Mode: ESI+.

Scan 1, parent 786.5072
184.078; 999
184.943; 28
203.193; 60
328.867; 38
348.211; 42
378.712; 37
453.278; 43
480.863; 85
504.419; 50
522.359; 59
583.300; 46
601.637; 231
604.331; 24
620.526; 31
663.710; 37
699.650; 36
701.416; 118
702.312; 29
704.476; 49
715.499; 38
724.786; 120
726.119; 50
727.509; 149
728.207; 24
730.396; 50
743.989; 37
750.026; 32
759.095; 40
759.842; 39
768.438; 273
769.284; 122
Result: Assigned ions: 727.509 C44H72O6P+, 701.416 C40H62O8P+, 522.359 C33H48NO4+. Best ion formula, uncertain: C45H73NO8P+. Much of the strong signal is not assigned to this ion. RT 1985 s.

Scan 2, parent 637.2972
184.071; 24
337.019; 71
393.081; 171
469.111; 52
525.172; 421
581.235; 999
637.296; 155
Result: Neutral losses: C4H8 to 581.235. Candidate ion formulas, none certain: C34H46NaO10+ (96% of fragment height); C31H45N2O12+ (91% of fragment height). RT 1996 s.

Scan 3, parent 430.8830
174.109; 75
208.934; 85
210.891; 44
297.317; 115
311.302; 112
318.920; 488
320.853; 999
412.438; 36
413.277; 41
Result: Likely inorganic or metal-containing ion. RT 2010 s.

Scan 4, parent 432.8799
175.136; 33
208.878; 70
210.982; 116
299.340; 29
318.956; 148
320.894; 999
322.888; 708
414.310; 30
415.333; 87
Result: Likely inorganic or metal-containing ion. This scan alone may not settle the call. RT 2020 s.

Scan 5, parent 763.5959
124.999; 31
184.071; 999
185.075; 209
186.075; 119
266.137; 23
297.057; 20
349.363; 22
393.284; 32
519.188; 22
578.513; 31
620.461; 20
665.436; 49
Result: Best ion formula, uncertain: C41H84N2O8P+. This scan alone may not settle the call. RT 2047 s.

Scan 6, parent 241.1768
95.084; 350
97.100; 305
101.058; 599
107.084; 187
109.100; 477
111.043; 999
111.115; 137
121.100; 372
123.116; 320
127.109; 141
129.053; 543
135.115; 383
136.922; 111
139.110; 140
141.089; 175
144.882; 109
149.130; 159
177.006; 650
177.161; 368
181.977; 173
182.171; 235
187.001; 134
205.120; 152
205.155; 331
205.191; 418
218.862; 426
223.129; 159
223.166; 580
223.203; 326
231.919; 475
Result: Neutral losses: H2O to 223.166, 2 H2O to 205.155, CH2O2 + H2O to 177.161. RT 2048 s.

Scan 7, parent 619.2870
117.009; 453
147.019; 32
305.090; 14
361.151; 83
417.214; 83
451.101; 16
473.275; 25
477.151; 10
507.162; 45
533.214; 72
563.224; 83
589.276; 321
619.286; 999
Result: Neutral losses: CH2O to 589.276, C4H8 to 563.224. Candidate ion formulas, none certain: C31H43N2O11+ (94% of fragment height). RT 2053 s.

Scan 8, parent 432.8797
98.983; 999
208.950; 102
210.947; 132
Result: Likely inorganic or metal-containing ion. RT 2083 s.

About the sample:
Organism or sample type: Homo sapiens
Mass spectrometer: LTQ Orbitrap Velos
Sample: treatment: mock infection; time: 48 h; material: cultured lung cells, lipid extract; method: lipidomics LC-MS/MS, positive mode, C18 column, LTQ Orbitrap Velos; strain: Calu-3; extract: MPLEx chloroform/methanol, organic phase (lipids)
Study: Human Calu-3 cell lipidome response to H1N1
